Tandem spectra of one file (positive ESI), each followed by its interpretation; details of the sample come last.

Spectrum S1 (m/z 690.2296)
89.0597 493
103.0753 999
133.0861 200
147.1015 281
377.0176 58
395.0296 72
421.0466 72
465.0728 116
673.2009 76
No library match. Formula: undetermined. Fragments with one fitting formula: 147.1015 C7H15O3+, 133.0861 C6H13O3+, 103.0753 C5H11O2+, 89.0597 C4H9O2+. Elutes at 292 s.

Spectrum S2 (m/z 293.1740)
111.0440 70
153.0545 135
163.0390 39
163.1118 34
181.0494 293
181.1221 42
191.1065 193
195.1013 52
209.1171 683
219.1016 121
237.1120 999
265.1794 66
C17H25O4+; most likely C17H24O4 as [M+H]+. No structure assigned. Elutes at 293 s.
Fragment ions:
  111.0440 C6H7O2+
  153.0545 C8H9O3+
  181.0494 C9H9O4+
  181.1221 C11H17O2+
  191.1065 C12H15O2+
  195.1013 C11H15O3+ (loss of C6H10O)
  209.1171 C12H17O3+ (loss of C5H8O)
  219.1016 C13H15O3+ (loss of C4H10O)
  237.1120 C13H17O4+ (loss of C4H8)
  265.1794 C16H25O3+ (loss of CO)

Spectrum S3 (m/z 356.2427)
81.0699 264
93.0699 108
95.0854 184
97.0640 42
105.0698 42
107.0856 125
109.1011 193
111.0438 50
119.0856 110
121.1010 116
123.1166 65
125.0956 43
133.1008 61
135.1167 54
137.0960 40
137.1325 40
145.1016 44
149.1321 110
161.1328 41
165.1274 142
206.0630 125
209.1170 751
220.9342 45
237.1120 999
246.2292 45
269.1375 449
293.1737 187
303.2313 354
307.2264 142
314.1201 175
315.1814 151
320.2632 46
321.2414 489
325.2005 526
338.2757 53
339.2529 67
C19H34NO5+; most likely C19H30O5 as [M+NH4]+. No structure assigned. This scan alone may not settle the call. Elutes at 295 s.
Fragment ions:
  81.0699 C6H9+
  93.0699 C7H9+
  95.0854 C7H11+
  97.0640 C6H9O+
  105.0698 C8H9+
  107.0856 C8H11+
  109.1011 C8H13+
  111.0438 C6H7O2+
  119.0856 C9H11+
  121.1010 C9H13+
  123.1166 C9H15+
  125.0956 C8H13O+
  133.1008 C10H13+
  135.1167 C10H15+
  145.1016 C11H13+
  149.1321 C11H17+
  161.1328 C12H17+
  165.1274 C11H17O+
  209.1170 C12H17O3+
  269.1375 C14H21O5+ (loss of C5H13N)
  293.1737 C17H25O4+ (loss of C2H9NO)
  325.2005 C18H29O5+ (loss of CH5N)

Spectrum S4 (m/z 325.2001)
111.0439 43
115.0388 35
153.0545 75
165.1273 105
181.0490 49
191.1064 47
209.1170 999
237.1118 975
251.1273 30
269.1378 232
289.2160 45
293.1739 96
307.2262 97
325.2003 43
C18H29O5+; most likely C18H28O5 as [M+H]+. No structure assigned. Elutes at 296 s.
Fragment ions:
  111.0439 C6H7O2+
  153.0545 C8H9O3+
  165.1273 C11H17O+
  181.0490 C9H9O4+
  191.1064 C12H15O2+
  209.1170 C12H17O3+
  237.1118 C13H17O4+ (loss of C5H12O)
  269.1378 C14H21O5+ (loss of C4H8)
  293.1739 C17H25O4+ (loss of CH4O)
  325.2003 C18H29O5+ (precursor)

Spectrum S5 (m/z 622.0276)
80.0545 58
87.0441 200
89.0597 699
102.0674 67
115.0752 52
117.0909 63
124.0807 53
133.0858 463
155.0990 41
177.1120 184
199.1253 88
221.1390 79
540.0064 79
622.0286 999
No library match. Formula: undetermined. Fragments with one fitting formula: 133.0858 C6H13O3+, 117.0909 C6H13O2+, 115.0752 C6H11O2+, 89.0597 C4H9O2+, 87.0441 C4H7O2+. Elutes at 296 s.

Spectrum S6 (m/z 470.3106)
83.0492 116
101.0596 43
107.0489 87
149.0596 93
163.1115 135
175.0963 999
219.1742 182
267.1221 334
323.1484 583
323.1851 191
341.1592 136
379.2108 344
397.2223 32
C25H44NO7+; most likely C25H40O7 as [M+NH4]+. No structure assigned. Elutes at 299 s.
Fragment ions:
  83.0492 C5H7O+
  101.0596 C5H9O2+
  107.0489 C7H7O+
  149.0596 C9H9O2+
  163.1115 C11H15O+
  175.0963 C8H15O4+
  219.1742 C15H23O+
  267.1221 C14H19O5+
  323.1851 C18H27O5+
  341.1592 C17H25O7+
Ranked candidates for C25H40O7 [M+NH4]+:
  CCC(=O)OCC(CO)(CO)COC(=O)CCc1cc(C(C)(C)C)c(O)c(C(C)(C)C)c1 (in silico) (0.20)
  not listed (0.80)

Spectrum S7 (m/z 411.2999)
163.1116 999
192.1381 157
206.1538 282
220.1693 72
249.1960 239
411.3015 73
[M+H]+ of C26H38N2O2; a weak lead is Cc1cc(CN2CCCN(Cc3cc(C)cc(C(C)C)c3O)C2)c(O)c(C(C)C)c1 or something close to it. Elutes at 299 s.
Fragment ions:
  163.1116 C11H15O+
  192.1381 C12H18NO+
  206.1538 C13H20NO+
  220.1693 C14H22NO+
  249.1960 C15H25N2O+
  411.3015 C26H39N2O2+ (precursor)
Ranked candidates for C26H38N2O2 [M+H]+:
  Cc1cc(CN2CCCN(Cc3cc(C)cc(C(C)C)c3O)C2)c(O)c(C(C)C)c1 (0.34)
  CC(C)(C)c1ccc(O)c(CN2CCCN(Cc3cc(C(C)(C)C)ccc3O)C2)c1 (0.17)
  Cc1c(C)c(CN2CCCN(Cc3c(C)c(C)c(O)c(C)c3C)C2)c(C)c(C)c1O (0.07)
  Cc1cc(CN2CCCN(Cc3cc(C)c(O)c(C(C)C)c3)C2)cc(C(C)C)c1O (0.05)
  not listed (0.37)

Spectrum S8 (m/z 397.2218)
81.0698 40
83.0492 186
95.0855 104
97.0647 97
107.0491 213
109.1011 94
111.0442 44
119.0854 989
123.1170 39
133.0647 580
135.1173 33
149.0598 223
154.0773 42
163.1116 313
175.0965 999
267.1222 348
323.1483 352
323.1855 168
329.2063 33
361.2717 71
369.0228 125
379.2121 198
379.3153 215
Tentative composition C21H33O7+. Elutes at 300 s.
Fragment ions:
  83.0492 C5H7O+
  95.0855 C7H11+
  97.0647 C6H9O+
  107.0491 C7H7O+
  109.1011 C8H13+
  111.0442 C6H7O2+
  119.0854 C9H11+
  133.0647 C9H9O+
  149.0598 C9H9O2+
  163.1116 C11H15O+
  175.0965 C8H15O4+
  267.1222 C14H19O5+
  323.1483 C17H23O6+ (loss of C4H10O)
  323.1855 C18H27O5+ (loss of C3H6O2)
  379.2121 C21H31O6+ (loss of H2O)

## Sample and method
Species: Homo sapiens
Acquired on: Q Exactive
Preparation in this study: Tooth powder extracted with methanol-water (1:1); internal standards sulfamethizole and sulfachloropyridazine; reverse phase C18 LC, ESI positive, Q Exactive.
Extract: methanol-water (1:1)
Clinical group: no disease reported
Material: tooth powder
Method: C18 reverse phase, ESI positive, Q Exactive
Dataset: phase2 1000 teeth
Keywords: Teeth, Stains
